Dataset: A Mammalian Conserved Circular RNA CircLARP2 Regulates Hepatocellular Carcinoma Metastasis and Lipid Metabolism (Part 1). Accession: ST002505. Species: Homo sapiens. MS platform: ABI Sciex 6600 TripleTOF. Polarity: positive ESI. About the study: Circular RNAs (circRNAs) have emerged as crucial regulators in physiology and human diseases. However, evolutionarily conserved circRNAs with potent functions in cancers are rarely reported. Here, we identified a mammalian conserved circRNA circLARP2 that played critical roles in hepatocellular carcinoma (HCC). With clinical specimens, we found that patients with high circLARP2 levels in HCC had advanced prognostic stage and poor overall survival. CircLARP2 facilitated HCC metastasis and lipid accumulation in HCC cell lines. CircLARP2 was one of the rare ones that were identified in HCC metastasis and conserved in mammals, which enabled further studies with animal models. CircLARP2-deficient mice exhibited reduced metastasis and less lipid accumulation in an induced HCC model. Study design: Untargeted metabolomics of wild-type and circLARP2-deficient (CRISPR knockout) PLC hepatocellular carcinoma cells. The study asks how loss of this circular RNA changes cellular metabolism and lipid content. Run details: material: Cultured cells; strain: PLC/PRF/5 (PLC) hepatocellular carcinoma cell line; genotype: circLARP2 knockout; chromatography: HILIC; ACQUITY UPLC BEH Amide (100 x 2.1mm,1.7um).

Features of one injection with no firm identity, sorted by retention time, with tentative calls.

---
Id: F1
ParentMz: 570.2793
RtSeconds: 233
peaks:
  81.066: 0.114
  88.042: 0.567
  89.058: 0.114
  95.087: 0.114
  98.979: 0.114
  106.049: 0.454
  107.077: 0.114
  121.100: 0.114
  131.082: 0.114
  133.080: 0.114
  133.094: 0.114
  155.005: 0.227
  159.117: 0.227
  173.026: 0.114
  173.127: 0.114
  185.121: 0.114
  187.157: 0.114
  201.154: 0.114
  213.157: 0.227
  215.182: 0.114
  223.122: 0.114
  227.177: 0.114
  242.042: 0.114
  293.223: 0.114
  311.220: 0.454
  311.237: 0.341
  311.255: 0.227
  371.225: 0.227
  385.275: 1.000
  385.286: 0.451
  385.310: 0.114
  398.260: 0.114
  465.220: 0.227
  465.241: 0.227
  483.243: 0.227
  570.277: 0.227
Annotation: Tentatively the lipid LPS 22:6 (C28H44NO9P, [M+H]+). A better scan would help confirm this.
Peaks: 95.087: C7H11+; 106.049: C3H8NO3+; 121.100: C9H13+; 159.117: C12H15+; 227.177: C17H23+; 242.042: C6H13NO7P+; 293.223: C15H34O3P+; 311.220: C18H31O4+; 311.237: C22H31O+; 385.275: C25H37O3+; 385.286: C22H42O3P+; 385.310: C26H41O2+; 465.241: C25H38O6P+; 570.277: C28H45NO9P+ (precursor)

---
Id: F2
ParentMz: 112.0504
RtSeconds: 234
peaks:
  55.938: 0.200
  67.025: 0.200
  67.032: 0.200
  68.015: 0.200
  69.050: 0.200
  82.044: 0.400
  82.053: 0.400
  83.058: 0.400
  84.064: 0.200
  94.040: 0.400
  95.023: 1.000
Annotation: Ion formula C4H6N3O+; adduct and structure open. A better scan would help confirm this.

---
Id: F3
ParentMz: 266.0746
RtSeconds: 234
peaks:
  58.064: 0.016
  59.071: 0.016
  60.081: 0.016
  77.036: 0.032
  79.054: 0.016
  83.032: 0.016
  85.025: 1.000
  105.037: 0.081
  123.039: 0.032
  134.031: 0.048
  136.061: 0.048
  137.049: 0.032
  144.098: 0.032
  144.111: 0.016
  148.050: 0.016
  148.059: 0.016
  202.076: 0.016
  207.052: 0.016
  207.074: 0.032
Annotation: Formula candidates: C7H18NNaO6P+ (score 0.11, explains 58%); C9H11F3N3O3+ (score 0.10, explains 56%). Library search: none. The spectrum may be mixed.

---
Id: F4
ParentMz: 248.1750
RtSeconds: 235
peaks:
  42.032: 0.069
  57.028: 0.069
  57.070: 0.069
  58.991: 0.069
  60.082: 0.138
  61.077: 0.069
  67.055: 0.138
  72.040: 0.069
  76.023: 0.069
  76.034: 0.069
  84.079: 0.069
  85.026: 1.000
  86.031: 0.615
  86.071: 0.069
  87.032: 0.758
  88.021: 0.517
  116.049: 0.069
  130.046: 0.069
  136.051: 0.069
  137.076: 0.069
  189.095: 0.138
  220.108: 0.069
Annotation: Small ions: 116.049 C8H6N+, 67.055 C5H7+, 61.077 C2H9N2+, 60.082 C3H10N+, 57.070 C4H9+. Formula: undetermined. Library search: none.

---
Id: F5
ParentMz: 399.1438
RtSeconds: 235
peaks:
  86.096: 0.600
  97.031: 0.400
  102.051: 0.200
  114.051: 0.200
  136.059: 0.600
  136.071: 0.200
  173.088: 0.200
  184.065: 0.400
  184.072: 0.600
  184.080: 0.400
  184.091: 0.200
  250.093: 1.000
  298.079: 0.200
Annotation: Small ions: 86.096 C5H12N+. Formula: undetermined. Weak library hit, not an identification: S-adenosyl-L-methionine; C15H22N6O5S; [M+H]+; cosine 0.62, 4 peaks.

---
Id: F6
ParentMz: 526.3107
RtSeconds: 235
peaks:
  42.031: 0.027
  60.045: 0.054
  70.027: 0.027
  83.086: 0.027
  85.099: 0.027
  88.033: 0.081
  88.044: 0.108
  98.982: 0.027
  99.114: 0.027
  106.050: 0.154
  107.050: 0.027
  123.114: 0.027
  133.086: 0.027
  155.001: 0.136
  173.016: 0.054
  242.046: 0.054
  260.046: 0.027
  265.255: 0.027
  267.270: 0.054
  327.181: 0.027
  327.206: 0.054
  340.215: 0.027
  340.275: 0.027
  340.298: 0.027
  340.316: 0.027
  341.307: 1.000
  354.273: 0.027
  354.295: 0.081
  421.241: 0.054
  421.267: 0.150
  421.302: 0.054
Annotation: Tentatively the lipid LPS 18:0 (C24H48NO9P, [M+H]+).
Peaks: 60.045: C2H6NO+; 106.050: C3H8NO3+; 267.270: C18H35O+; 341.307: C21H41O3+

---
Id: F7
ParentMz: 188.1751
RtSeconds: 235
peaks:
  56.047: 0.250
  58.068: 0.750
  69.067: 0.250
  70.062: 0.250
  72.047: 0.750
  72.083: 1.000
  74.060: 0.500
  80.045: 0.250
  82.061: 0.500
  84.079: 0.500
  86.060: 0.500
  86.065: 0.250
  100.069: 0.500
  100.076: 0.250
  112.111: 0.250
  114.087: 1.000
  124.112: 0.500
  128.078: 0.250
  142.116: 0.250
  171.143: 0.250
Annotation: C9H22N3O+; most likely C9H21N3O as [M+H]+. No structure assigned. Some main peaks are unassigned, so the spectrum may be mixed.

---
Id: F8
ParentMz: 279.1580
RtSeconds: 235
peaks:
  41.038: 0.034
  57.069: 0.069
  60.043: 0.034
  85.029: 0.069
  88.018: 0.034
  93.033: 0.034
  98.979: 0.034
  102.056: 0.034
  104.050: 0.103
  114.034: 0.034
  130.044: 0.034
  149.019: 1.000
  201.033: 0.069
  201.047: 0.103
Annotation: Ion formula C16H23O4+; adduct and structure open. Some main peaks are unassigned, so the spectrum may be mixed. The spectrum may be mixed.

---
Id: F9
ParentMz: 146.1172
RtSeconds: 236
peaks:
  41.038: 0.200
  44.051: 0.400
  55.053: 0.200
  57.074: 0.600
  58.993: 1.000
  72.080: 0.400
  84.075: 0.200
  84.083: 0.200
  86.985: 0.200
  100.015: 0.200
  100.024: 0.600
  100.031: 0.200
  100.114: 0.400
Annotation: Ion formula C7H16NO2+; adduct and structure open. Some main peaks are unassigned, so the spectrum may be mixed. The spectrum may be mixed.

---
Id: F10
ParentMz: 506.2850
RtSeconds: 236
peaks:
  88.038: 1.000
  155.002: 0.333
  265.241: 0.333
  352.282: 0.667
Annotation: Tentatively the lipid LPS 18:1 (C24H46NO9P, [M+H-H2O]+). A better scan would help confirm this.
Peaks: 88.038: C3H6NO2+; 352.282: C21H38NO3+

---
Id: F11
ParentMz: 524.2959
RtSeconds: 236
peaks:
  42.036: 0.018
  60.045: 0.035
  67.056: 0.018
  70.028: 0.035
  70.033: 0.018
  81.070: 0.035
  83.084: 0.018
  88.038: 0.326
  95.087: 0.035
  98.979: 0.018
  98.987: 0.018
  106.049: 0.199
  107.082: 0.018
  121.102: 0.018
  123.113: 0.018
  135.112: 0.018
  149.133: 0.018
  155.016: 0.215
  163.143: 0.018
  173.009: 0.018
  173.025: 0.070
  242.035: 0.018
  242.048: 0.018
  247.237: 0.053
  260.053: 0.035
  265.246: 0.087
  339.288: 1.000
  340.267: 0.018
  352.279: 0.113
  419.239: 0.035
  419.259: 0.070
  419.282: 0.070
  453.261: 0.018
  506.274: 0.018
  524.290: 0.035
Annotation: Probably LPS 18:1, C24H46NO9P, as [M+H]+.
Peaks: 88.038: C3H6NO2+; 106.049: C3H8NO3+; 339.288: C21H39O3+

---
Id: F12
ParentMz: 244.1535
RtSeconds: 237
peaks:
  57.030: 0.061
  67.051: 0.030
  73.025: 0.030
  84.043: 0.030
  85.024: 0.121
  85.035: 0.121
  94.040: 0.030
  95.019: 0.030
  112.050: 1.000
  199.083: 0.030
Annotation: Ion formula C12H22NO4+; adduct and structure open. A better scan would help confirm this. Some main peaks are unassigned, so the spectrum may be mixed. The spectrum may be mixed.

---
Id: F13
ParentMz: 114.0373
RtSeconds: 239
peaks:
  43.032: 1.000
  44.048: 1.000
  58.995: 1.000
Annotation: Ion formula C5H8NS+; adduct and structure open. Possibly formed in the source. Some main peaks are unassigned, so the spectrum may be mixed.

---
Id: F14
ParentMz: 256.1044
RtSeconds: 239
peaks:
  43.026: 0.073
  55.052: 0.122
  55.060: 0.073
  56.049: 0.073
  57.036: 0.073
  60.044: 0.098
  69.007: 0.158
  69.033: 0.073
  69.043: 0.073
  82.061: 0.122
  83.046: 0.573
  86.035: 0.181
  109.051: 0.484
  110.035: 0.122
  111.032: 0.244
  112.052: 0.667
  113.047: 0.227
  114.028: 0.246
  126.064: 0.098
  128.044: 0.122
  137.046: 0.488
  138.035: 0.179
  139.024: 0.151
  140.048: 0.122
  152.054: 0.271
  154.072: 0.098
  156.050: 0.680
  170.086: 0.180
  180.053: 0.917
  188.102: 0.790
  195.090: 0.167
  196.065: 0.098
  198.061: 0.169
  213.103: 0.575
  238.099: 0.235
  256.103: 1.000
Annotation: Best ion formula, uncertain: C9H14N5O4+. Another ion of the same compound would help confirm this.
Peaks: 56.049: C3H6N+; 60.044: C2H6NO+; 69.033: C4H5O+; 109.051: C4H5N4+; 110.035: C4H4N3O+; 114.028: C3H4N3O2+; 128.044: C4H6N3O2+; 137.046: C5H5N4O+; 139.024: C4H3N4O2+; 154.072: C5H8N5O+; 188.102: C7H14N3O3+ (loss of C2N2O); 198.061: C6H8N5O3+ (loss of C3H6O); 256.103: C9H14N5O4+ (precursor)

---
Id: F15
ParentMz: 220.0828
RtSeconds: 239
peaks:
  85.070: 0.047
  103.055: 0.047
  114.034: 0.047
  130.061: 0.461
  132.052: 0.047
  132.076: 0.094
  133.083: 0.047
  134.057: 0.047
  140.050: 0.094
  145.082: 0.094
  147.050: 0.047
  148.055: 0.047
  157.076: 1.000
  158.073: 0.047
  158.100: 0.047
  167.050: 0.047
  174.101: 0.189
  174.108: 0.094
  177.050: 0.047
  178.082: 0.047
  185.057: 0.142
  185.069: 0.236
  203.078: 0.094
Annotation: Best ion formula, uncertain: C9H10N5O2+. Another ion of the same compound would help confirm this. Some main peaks are unassigned, so the spectrum may be mixed. The spectrum may be mixed.

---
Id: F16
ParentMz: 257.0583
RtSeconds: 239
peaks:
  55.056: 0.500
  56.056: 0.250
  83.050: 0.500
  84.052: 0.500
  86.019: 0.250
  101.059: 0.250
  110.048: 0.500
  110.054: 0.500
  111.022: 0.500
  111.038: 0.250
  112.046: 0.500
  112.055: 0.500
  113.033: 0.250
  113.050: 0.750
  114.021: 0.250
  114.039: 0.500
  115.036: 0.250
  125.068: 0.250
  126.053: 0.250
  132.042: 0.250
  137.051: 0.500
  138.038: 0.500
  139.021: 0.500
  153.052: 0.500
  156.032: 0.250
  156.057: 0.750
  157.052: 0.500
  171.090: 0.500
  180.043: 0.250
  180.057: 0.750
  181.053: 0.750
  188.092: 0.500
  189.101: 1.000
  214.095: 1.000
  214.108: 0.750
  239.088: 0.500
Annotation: C8H14N2NaO4S+; most likely C8H14N2O4S as [M+Na]+. No structure assigned. Class: Carboxylic acids and derivatives. Another ion of the same compound would help confirm this. The spectrum may be mixed.
Peaks: 83.050: C5H7O+; 101.059: C5H9O2+; 113.033: C2H6N2NaO2+; 115.036: C3H8NaO3+; 125.068: C4H10N2NaO+; 132.042: C6H7NNaO+; 138.038: C7H8NS+; 139.021: C7H7OS+; 153.052: C6H10NaO3+; 156.032: C3H10NO4S+; 181.053: C6H13O4S+ (loss of C2HN2Na); 188.092: C8H14NO4+ (loss of NNaS)
